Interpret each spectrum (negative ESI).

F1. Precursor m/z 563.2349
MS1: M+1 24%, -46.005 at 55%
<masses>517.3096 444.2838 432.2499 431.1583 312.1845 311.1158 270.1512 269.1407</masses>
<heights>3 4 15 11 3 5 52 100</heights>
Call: Tentative composition C25H39O14-. A better scan would help confirm this. Retention time: 38.5 min. Energy setting: 35.

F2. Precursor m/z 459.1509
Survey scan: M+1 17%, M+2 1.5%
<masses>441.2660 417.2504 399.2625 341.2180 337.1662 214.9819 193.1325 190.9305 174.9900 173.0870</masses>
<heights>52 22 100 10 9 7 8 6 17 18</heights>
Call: Tentative composition C20H27O12-. A better scan would help confirm this. Some main peaks are unassigned, so the spectrum may be mixed. Retention time: 38.6 min. Energy setting: 35.

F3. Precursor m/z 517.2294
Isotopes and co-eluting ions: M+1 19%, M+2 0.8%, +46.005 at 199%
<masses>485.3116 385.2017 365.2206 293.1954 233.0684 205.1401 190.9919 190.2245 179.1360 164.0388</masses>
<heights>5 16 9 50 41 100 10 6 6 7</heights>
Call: Tentative composition C24H37O12-. Another ion of the same compound would help confirm this. Retention time: 38.4 min. Energy setting: 35.

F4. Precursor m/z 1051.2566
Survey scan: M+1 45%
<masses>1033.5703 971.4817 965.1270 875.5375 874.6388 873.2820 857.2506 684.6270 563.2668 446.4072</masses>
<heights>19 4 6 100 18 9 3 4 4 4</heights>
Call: Tentative composition C46H51O28-. A better scan would help confirm this. Some main peaks are unassigned, so the spectrum may be mixed. Retention time: 38.7 min. Energy setting: 35.

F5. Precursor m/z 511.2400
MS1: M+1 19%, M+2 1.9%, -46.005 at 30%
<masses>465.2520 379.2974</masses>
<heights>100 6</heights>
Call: Composition C22H39O13-; not identified further. A better scan would help confirm this. Some main peaks are unassigned, so the spectrum may be mixed. Retention time: 39.0 min. Energy setting: 35.

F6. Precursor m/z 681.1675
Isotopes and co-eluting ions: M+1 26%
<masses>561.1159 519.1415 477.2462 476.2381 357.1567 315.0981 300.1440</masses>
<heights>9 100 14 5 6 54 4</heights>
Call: Tentative composition C30H33O18-. A better scan would help confirm this. Some main peaks are unassigned, so the spectrum may be mixed. Retention time: 38.8 min. Energy setting: 35.

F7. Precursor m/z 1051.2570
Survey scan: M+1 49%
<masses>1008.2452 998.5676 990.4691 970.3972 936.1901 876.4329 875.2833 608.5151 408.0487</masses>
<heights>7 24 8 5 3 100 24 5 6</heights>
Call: Tentative composition C46H51O28-. A better scan would help confirm this. Some main peaks are unassigned, so the spectrum may be mixed. Retention time: 38.8 min. Energy setting: 35.

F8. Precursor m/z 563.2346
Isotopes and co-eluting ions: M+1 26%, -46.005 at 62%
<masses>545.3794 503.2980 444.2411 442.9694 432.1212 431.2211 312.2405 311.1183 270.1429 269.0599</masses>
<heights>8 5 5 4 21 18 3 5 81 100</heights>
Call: Tentative composition C25H39O14-. A better scan would help confirm this. Retention time: 38.5 min. Energy setting: 35.

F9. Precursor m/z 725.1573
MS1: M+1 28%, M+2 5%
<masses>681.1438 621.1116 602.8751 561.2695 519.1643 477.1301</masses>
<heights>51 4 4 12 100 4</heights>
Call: Tentative composition C31H33O20-. A better scan would help confirm this. Retention time: 38.7 min. Energy setting: 35.

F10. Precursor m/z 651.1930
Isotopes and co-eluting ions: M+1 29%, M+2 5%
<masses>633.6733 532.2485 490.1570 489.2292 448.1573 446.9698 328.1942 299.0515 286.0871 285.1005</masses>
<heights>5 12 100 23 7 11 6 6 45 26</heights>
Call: Tentative composition C30H35O16-. A better scan would help confirm this. Retention time: 38.7 min. Energy setting: 35.

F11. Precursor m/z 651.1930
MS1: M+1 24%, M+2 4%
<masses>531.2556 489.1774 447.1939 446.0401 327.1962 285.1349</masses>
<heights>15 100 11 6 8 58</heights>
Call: Tentative composition C30H35O16-. A better scan would help confirm this. Retention time: 38.6 min. Energy setting: 35.

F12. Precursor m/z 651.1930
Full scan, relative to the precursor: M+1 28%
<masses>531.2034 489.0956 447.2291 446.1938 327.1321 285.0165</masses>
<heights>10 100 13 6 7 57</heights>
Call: Tentative composition C30H35O16-. A better scan would help confirm this. Some main peaks are unassigned, so the spectrum may be mixed. Retention time: 38.6 min. Energy setting: 35.

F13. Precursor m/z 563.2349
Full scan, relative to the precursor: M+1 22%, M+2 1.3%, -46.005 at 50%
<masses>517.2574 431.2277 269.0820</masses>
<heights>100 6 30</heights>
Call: Tentative composition C25H39O14-. A better scan would help confirm this. Some main peaks are unassigned, so the spectrum may be mixed. Retention time: 38.4 min. Energy setting: 35.

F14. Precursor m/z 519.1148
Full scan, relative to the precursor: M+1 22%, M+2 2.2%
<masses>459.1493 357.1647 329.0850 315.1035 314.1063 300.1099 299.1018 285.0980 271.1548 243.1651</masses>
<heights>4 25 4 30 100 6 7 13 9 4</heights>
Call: Tentative composition C24H23O13-. Possibly formed in the source. Some main peaks are unassigned, so the spectrum may be mixed. Retention time: 38.8 min. Energy setting: 35.

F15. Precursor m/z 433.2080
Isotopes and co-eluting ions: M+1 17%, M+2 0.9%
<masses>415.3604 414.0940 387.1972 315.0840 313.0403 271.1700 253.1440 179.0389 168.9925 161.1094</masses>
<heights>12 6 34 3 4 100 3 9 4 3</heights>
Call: Tentative composition C20H33O10-. Retention time: 39.0 min. Energy setting: 35.

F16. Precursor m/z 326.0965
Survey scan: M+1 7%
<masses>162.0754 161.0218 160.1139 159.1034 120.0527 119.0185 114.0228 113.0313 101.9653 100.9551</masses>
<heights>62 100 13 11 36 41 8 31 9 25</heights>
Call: Unassigned. Retention time: 38.7 min. Energy setting: 35.

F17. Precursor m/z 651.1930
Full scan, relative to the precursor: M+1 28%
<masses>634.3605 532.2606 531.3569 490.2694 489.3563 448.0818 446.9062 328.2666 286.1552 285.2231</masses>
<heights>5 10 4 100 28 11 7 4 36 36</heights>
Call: Tentative composition C30H35O16-. A better scan would help confirm this. Some main peaks are unassigned, so the spectrum may be mixed. Retention time: 38.7 min. Energy setting: 35.

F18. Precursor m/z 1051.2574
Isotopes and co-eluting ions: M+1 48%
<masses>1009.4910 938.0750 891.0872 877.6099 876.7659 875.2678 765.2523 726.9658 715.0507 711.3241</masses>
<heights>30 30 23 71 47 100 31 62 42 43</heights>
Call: Tentative composition C46H51O28-. A better scan would help confirm this. Some main peaks are unassigned, so the spectrum may be mixed. Retention time: 38.9 min. Energy setting: 35.

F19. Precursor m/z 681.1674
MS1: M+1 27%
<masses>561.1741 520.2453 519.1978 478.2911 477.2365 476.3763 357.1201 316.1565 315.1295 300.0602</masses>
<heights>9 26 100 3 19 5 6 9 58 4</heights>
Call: Tentative composition C30H33O18-. A better scan would help confirm this. Some main peaks are unassigned, so the spectrum may be mixed. Retention time: 38.9 min. Energy setting: 35.

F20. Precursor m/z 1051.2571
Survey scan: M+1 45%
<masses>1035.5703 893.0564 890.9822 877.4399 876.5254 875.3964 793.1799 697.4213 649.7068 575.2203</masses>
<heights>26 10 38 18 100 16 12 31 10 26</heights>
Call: Tentative composition C46H51O28-. A better scan would help confirm this. Some main peaks are unassigned, so the spectrum may be mixed. Retention time: 38.9 min. Energy setting: 35.

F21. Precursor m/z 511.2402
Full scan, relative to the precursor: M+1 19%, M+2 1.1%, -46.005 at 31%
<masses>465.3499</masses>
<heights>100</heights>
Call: Tentative composition C22H39O13-. A better scan would help confirm this. Some main peaks are unassigned, so the spectrum may be mixed. Retention time: 38.9 min. Energy setting: 35.

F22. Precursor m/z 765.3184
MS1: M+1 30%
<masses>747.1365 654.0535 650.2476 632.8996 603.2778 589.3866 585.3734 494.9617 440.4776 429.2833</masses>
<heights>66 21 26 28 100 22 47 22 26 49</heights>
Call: Tentative composition C34H53O19-. A better scan would help confirm this. Some main peaks are unassigned, so the spectrum may be mixed. Retention time: 38.5 min. Energy setting: 35.

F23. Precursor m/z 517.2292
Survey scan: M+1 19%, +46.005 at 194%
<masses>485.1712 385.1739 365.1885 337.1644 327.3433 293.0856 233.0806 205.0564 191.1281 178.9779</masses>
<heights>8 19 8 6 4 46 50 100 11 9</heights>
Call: Tentative composition C24H37O12-. Another ion of the same compound would help confirm this. Retention time: 38.4 min. Energy setting: 35.

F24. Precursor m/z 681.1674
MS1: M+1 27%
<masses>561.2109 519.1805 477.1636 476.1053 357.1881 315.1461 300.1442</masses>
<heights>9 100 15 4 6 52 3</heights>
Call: Tentative composition C30H33O18-. A better scan would help confirm this. Some main peaks are unassigned, so the spectrum may be mixed. Retention time: 38.8 min. Energy setting: 35.

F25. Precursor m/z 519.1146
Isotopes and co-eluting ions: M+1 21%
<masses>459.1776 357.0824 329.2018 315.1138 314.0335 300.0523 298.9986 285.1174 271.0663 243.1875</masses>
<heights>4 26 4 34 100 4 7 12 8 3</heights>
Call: Tentative composition C24H23O13-. Possibly formed in the source. Some main peaks are unassigned, so the spectrum may be mixed. Retention time: 38.9 min. Energy setting: 35.

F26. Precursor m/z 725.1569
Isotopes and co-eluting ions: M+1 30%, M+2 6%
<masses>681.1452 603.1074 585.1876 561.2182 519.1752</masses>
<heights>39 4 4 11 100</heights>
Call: Tentative composition C31H33O20-. A better scan would help confirm this. Retention time: 38.7 min. Energy setting: 35.

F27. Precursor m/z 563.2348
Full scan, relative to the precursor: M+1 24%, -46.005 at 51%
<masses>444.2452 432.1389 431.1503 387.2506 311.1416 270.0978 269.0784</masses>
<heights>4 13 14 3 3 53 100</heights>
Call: Tentative composition C25H39O14-. A better scan would help confirm this. Some main peaks are unassigned, so the spectrum may be mixed. Retention time: 38.5 min. Energy setting: 35.

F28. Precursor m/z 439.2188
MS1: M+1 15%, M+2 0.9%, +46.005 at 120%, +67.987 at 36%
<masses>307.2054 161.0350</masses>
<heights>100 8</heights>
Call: Candidate ion formulas, none certain: C23H36ClN2O2S- (score 0.10, explains 100%). Retention time: 38.5 min. Energy setting: 35.

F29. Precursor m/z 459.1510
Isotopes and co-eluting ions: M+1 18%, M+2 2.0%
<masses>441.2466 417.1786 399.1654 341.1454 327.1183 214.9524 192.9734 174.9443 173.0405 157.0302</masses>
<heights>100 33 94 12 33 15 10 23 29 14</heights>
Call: Tentative composition C20H27O12-. Some main peaks are unassigned, so the spectrum may be mixed. Retention time: 38.6 min. Energy setting: 35.

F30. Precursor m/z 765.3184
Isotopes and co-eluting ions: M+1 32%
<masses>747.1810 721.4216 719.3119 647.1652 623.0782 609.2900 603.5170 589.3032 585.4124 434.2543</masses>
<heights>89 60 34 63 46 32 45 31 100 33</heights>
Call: Neutral losses: CH2O2 to 719.3119. Main product ions: 719.3119 C33H51O17-, 609.2900 C31H45O12-, 589.3032 C32H45O10-. Tentative composition C34H53O19-. Some main peaks are unassigned, so the spectrum may be mixed. Retention time: 38.6 min. Energy setting: 35.

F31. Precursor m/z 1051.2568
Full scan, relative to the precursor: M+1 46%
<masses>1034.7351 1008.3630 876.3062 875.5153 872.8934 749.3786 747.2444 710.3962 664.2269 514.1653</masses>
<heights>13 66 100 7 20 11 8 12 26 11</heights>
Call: Tentative composition C46H51O28-. A better scan would help confirm this. Some main peaks are unassigned, so the spectrum may be mixed. Retention time: 38.8 min. Energy setting: 35.

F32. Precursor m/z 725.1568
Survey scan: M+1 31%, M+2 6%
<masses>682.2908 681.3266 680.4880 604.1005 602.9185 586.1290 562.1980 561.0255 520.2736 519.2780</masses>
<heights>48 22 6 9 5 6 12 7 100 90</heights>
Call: Tentative composition C31H33O20-. A better scan would help confirm this. Some main peaks are unassigned, so the spectrum may be mixed. Retention time: 38.7 min. Energy setting: 35.

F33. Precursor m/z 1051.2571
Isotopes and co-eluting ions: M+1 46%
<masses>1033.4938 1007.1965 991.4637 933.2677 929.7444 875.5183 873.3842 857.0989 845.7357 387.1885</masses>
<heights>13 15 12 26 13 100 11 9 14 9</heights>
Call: Tentative composition C46H51O28-. A better scan would help confirm this. Some main peaks are unassigned, so the spectrum may be mixed. Retention time: 38.7 min. Energy setting: 35.

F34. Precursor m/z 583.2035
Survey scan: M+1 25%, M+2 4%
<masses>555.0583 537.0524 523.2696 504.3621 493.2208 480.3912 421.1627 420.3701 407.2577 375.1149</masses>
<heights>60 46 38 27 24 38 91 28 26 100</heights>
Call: Tentative composition C27H35O14-. Some main peaks are unassigned, so the spectrum may be mixed. Retention time: 38.4 min. Energy setting: 35.

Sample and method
Listed for the study as a whole: Petroselinum crispum, blank sample
Acquired on: LTQ-FT (Thermo Fisher Scientific)
This injection: treatment: greenhouse grown, 34S labeled; cultivar: Paramount; organism: Petroselinum crispum
Study: LC-MS analysis of parsley
Repository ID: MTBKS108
